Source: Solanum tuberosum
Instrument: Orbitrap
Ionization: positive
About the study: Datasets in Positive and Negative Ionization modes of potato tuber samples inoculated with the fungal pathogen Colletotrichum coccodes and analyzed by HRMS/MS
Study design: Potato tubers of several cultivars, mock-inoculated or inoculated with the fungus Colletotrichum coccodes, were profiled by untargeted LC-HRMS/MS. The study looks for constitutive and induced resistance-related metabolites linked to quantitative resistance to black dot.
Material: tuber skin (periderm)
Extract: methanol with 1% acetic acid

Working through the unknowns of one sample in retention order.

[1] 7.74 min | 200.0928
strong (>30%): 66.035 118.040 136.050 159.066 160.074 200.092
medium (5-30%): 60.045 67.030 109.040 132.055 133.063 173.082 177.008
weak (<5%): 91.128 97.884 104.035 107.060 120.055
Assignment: Precursor loses HCN to 173.082. Fragments with one fitting formula: 173.082 C8H13O4+, 159.066 C7H11O4+, 118.040 C6H4N3+, 67.030 C3H3N2+, 66.035 C4H4N+, 60.045 C2H6NO+. No formula scored well. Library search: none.

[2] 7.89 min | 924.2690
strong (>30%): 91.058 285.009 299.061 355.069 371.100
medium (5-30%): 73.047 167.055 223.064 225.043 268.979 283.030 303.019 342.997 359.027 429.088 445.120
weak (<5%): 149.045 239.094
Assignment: Likely siloxane background ion. Confidence 0.95.

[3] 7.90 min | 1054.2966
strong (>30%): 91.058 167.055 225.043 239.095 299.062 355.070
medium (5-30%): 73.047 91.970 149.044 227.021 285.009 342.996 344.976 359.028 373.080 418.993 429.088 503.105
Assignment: Likely siloxane background ion. Confidence 0.95.

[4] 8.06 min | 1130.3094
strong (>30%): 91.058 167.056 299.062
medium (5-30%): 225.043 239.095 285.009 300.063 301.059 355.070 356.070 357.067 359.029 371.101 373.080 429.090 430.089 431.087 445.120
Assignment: Likely siloxane background ion. Confidence 0.95.

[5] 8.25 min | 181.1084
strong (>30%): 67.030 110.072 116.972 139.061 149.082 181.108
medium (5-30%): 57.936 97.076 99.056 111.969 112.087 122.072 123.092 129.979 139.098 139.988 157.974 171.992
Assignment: Likely formula C8H12N4O ([M+H]+, ion C8H13N4O+). Confidence 0.73.
Peaks:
  m/z 181.108 precursor
  m/z 149.082 C7H9N4+ loss of CH4O
  m/z 139.098 C6H11N4+ loss of C2H2O
  m/z 139.061 C5H7N4O+ loss of C3H6
  m/z 123.092 C7H11N2+ loss of CH2N2O
  m/z 122.072 C6H8N3+ loss of C2H5NO
  m/z 112.087 C5H10N3+ loss of C3H3NO
  m/z 110.072 C5H8N3+ loss of C3H5NO
  m/z 99.056 C4H7N2O+ loss of C4H6N2
  m/z 97.076 C5H9N2+ loss of C3H4N2O
  m/z 67.030 C3H3N2+

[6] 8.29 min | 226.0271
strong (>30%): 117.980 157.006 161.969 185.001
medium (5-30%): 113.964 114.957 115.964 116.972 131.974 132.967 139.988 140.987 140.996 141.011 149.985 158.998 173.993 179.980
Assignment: Likely inorganic or metal-containing ion. Confidence 0.80.

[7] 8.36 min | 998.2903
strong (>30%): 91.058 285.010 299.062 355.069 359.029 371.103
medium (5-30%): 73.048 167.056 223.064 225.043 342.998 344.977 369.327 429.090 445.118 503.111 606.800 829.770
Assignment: Likely siloxane background ion. Confidence 0.95.

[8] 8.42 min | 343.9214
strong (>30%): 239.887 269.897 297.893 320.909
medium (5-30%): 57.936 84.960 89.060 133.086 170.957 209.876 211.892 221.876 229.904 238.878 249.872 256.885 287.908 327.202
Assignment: Likely inorganic or metal-containing ion. Confidence 0.80.

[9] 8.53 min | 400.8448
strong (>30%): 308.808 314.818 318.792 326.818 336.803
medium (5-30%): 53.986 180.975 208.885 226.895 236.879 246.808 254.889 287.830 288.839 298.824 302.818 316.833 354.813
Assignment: Likely inorganic or metal-containing ion. Confidence 0.80.

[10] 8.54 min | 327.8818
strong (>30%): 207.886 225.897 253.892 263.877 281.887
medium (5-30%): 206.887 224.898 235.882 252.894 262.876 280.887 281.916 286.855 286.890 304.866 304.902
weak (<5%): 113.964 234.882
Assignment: Likely inorganic or metal-containing ion. Confidence 0.80.

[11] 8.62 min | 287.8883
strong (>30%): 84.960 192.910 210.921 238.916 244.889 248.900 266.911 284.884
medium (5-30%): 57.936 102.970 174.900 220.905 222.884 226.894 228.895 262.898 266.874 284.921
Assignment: Likely inorganic or metal-containing ion. Confidence 0.80.
